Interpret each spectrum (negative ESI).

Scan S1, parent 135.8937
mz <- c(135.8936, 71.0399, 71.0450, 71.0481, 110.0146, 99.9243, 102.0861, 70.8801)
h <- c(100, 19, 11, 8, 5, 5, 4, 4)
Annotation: Reads as inorganic or metal-containing ion. A better scan would help confirm this. RT = 1006 s Energy setting: 21.5.

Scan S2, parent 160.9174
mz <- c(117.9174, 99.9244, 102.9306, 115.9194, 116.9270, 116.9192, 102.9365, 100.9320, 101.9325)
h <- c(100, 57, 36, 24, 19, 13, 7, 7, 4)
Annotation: Reads as inorganic or metal-containing ion. The spectrum may be mixed. RT = 1004 s Energy setting: 21.5.

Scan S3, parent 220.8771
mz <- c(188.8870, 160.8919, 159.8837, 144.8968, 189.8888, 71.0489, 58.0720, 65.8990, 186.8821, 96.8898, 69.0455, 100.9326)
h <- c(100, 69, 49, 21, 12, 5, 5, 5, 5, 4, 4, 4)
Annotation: Reads as inorganic or metal-containing ion. RT = 1006 s Energy setting: 21.5.

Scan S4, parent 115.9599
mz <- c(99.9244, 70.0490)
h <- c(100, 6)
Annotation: Reads as inorganic or metal-containing ion. A better scan would help confirm this. The spectrum may be mixed. RT = 1007 s Energy setting: 21.5.

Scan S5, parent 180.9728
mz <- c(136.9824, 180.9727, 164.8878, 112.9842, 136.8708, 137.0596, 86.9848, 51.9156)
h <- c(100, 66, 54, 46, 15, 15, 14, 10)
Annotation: Reads as inorganic or metal-containing ion. The spectrum may be mixed. RT = 1003 s Energy setting: 21.5.

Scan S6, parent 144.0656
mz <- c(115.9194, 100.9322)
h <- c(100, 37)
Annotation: Reads as inorganic or metal-containing ion. RT = 1006 s Energy setting: 21.5.

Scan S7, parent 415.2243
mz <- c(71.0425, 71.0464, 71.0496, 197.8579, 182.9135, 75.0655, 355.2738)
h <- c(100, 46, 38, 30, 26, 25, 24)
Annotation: Tentative composition C23H31N2O5-. This ion alone may not settle the call. Some main peaks are unassigned, so the spectrum may be mixed. RT = 1005 s Energy setting: 21.5.

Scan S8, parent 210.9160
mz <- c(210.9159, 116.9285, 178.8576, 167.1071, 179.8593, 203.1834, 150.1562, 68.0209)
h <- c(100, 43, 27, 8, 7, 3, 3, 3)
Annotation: Reads as inorganic or metal-containing ion. RT = 1006 s Energy setting: 21.5.

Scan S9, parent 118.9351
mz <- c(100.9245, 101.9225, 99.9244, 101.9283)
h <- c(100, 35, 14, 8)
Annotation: Reads as inorganic or metal-containing ion. The spectrum may be mixed. RT = 1004 s Energy setting: 21.5.

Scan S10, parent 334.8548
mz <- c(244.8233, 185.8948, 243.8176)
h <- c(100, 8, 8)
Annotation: Reads as inorganic or metal-containing ion. RT = 1004 s Energy setting: 21.5.

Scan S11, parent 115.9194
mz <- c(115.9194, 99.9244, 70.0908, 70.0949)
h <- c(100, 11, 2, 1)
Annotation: Reads as inorganic or metal-containing ion. A better scan would help confirm this. RT = 1007 s Energy setting: 21.5.

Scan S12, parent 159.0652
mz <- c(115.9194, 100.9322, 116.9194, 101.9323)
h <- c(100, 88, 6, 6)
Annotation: Reads as inorganic or metal-containing ion. The spectrum may be mixed. RT = 1006 s Energy setting: 21.5.

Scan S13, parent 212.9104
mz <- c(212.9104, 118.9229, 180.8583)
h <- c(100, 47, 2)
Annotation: Reads as inorganic or metal-containing ion. RT = 1003 s Energy setting: 21.5.

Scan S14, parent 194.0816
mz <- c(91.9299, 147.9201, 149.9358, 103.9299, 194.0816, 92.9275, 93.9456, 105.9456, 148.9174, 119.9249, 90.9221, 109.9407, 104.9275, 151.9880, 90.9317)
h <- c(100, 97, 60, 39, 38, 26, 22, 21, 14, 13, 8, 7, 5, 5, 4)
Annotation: Reads as inorganic or metal-containing ion. The spectrum may be mixed. RT = 1005 s Energy setting: 21.5.

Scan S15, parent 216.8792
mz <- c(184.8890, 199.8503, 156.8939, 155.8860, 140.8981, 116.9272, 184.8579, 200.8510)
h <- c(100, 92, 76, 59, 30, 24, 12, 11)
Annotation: Reads as inorganic or metal-containing ion. The spectrum may be mixed. RT = 1004 s Energy setting: 21.5.

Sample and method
Source: Solanum lycopersicum
Instrument: Thermo Q Exactive Plus Orbitrap
Preparation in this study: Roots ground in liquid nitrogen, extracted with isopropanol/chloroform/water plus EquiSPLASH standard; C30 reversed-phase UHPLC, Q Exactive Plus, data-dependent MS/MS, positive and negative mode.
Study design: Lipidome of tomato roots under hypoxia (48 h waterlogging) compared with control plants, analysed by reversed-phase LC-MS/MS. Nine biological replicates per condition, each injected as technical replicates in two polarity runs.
Method: C30 reversed phase, negative mode
Extract: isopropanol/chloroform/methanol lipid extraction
Material: roots
Strain: Moneymaker
Treatment: control (no waterlogging)
Data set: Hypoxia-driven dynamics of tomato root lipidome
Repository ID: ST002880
